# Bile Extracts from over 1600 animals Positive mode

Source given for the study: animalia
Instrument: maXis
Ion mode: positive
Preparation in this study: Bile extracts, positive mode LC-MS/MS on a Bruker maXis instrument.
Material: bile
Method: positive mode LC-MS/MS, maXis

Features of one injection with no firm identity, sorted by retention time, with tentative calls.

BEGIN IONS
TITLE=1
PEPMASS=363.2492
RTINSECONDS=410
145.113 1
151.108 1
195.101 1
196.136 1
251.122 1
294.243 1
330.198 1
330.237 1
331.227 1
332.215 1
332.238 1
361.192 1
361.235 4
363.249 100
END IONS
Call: Ion formula probably C20H36NaO4+. This scan alone may not settle the call.

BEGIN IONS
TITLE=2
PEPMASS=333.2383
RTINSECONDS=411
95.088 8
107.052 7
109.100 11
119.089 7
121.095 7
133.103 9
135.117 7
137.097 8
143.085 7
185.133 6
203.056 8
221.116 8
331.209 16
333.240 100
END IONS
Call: Small ions: 143.085 C11H11+, 135.117 C10H15+, 121.095 C4H13N2O2+.

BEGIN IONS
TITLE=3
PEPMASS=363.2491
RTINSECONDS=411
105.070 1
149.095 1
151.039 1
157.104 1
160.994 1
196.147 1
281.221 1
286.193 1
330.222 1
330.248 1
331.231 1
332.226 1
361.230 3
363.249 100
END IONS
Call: Ion formula probably C20H36NaO4+. This scan alone may not settle the call.

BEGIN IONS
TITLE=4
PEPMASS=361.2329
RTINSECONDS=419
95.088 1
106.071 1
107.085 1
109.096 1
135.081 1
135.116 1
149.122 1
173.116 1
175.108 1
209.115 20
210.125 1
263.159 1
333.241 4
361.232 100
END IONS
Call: Formula candidates: C20H34NaO4+ 0.19.

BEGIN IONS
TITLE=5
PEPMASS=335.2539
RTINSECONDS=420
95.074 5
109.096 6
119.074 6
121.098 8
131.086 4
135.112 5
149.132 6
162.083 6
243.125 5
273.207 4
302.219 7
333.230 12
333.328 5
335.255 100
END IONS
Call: Ion formula probably C21H35O3+. This scan alone may not settle the call.

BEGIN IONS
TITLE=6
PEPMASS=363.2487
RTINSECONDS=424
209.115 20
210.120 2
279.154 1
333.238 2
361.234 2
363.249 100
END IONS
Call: Ion formula probably C20H36NaO4+. This scan alone may not settle the call. Confidence 0.82.
Fragment ions: 363.249: C20H36NaO4+ (precursor) | 333.238: C19H34NaO3+ | 279.154: C14H24NaO4+

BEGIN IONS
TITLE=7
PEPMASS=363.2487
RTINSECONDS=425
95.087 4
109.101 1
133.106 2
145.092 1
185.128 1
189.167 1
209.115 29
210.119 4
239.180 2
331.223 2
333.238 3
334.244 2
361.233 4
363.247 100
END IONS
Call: Ion formula probably C20H36NaO4+. This scan alone may not settle the call. Confidence 0.80.
Fragment ions: 363.247: C20H36NaO4+ (precursor) | 333.238: C19H34NaO3+ | 331.223: C19H32NaO3+ | 239.180: C18H23+ | 109.101: C8H13+

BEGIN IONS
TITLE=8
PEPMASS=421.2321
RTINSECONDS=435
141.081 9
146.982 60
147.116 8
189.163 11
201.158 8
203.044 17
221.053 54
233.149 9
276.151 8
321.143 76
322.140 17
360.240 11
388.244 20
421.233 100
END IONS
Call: [M+Na]+ of C18H39O7P, probably Tri(butoxyethyl)phosphate, CCCCOCCOP(=O)(OCCOCCCC)OCCOCCCC. Class: Organic phosphoric acids and derivatives. Confidence 0.81.
Possible structures for C18H39O7P [M+Na]+ (probability): Tri(butoxyethyl)phosphate, CCCCOCCOP(=O)(OCCOCCCC)OCCOCCCC (81%) | tris[2-(2-methylpropoxy)ethyl] phosphate, CC(C)COCCOP(=O)(OCCOCC(C)C)OCCOCC(C)C (6%) | other (13%)
Fragment ions: 421.233: C18H39NaO7P+ (precursor) | 321.143: C12H27NaO6P+

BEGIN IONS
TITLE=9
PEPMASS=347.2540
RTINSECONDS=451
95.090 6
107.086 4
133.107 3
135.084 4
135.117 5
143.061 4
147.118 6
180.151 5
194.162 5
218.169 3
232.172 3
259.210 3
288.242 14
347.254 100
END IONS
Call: Small ions: 135.117 C10H15+, 107.086 C8H11+.

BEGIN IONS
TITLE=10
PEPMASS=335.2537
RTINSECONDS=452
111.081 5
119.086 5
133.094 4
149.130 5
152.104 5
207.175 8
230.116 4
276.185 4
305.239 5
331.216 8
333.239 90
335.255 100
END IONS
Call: Ion formula probably C21H35O3+. This scan alone may not settle the call.

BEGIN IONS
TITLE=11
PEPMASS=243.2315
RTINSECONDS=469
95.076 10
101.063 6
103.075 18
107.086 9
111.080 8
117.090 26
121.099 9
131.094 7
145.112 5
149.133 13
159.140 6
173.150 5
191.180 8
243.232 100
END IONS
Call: Tentatively Methyl tetradecanoate, CCCCCCCCCCCCCC(=O)OC or a related isomer (C15H30O2, [M+H]+).

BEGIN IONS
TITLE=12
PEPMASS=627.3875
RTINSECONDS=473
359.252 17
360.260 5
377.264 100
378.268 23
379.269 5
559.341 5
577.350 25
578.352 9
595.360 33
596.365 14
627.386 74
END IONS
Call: Ion formula probably C35H56NaO8+. This scan alone may not settle the call. Confidence 0.65.
Fragment ions: 595.360: C34H52NaO7+ | 359.252: C21H36NaO3+

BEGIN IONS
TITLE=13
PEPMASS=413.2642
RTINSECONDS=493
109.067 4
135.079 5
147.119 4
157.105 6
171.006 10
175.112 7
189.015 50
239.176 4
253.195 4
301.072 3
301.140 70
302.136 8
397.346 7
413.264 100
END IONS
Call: Tentatively Dioctyl Phthalate, CCCCCCCCOC(=O)c1ccccc1C(=O)OCCCCCCCC or a related isomer (C24H38O4, [M+Na]+). Class: Benzene and substituted derivatives. Confidence 0.58.
Possible structures for C24H38O4 [M+Na]+ (probability): Dioctyl Phthalate, CCCCCCCCOC(=O)c1ccccc1C(=O)OCCCCCCCC (58%) | Diisooctyl phthalate, CC(C)CCCCCOC(=O)c1ccccc1C(=O)OCCCCCC(C)C (10%) | other (32%)
Fragment ions: 413.264: C24H38NaO4+ (precursor) | 301.140: C16H22NaO4+ | 253.195: C19H25+ | 189.015: C8H6NaO4+ | 175.112: C12H15O+

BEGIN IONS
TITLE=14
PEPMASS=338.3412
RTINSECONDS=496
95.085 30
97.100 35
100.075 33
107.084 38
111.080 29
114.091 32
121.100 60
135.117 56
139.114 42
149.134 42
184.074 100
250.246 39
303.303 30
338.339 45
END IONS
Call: Neutral losses: H2O + NH3 to 303.303. Formula candidates: C22H44NO+ 0.68. Top candidate: [M+H]+ of C22H43NO. If C22H44NO+: main product ions: 303.303 C22H39+, 135.117 C10H15+, 121.100 C9H13+, 114.091 C6H12NO+, 111.080 C7H11O+, 107.084 C8H11+, 100.075 C5H10NO+, 97.100 C7H13+, 95.085 C7H11+.

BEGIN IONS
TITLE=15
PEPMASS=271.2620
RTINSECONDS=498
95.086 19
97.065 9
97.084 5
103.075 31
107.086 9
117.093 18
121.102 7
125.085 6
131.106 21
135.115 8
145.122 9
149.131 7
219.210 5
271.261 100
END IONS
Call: [M+H]+ of C17H34O2; probably Methyl hexadecanoate, CCCCCCCCCCCCCCCC(=O)OC or a near isomer. Class: Fatty Acyls. Confidence 0.86.
Possible structures for C17H34O2 [M+H]+ (probability): Methyl hexadecanoate, CCCCCCCCCCCCCCCC(=O)OC (38%) | other (62%)
Fragment ions: 271.261: C17H35O2+ (precursor) | 219.210: C16H27+ | 149.131: C11H17+ | 145.122: C8H17O2+ | 135.115: C10H15+ | 131.106: C7H15O2+ | 121.102: C9H13+ | 107.086: C8H11+ | 103.075: C5H11O2+ | 97.065: C6H9O+ | 95.086: C7H11+
